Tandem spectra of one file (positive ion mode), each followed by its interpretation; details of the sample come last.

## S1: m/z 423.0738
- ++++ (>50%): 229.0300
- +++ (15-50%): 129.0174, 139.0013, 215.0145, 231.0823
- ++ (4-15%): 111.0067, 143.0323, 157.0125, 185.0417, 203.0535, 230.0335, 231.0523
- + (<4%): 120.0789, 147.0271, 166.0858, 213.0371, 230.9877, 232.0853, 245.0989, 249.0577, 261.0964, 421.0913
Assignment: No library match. Formula candidates: C20H15N4O5S+, score 0.10. Fragments with one fitting formula: 111.0067 C5H3O3+. RT = 0.5 min

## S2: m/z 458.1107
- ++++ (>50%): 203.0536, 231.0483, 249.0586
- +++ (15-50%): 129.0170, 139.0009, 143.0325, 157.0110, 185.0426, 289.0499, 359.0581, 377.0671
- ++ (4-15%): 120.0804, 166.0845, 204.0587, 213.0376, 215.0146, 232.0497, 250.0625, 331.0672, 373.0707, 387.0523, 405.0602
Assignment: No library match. No confident formula. Fragments with one fitting formula: 120.0804 C8H10N+. RT = 0.5 min

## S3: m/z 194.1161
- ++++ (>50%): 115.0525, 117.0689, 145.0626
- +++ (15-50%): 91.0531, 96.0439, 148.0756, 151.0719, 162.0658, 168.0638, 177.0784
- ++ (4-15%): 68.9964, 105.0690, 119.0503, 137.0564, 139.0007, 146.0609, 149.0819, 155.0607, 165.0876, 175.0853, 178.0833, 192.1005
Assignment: C11H16NO2+; most likely C11H15NO2 as [M+H]+. No structure assigned. RT = 0.6 min

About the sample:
Source given for the study: food metagenome
MS platform: maXis
Preparation in this study: Standard ethanol extraction; C18 reversed-phase UHPLC on a Bruker maXis Impact, positive-mode LC-MS/MS.
Method: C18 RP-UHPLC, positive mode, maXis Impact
Extract: ethanol
Title: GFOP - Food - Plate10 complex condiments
Keywords: Global FoodOmics, GFOP, food, complex, condiment, metabolome
Accession: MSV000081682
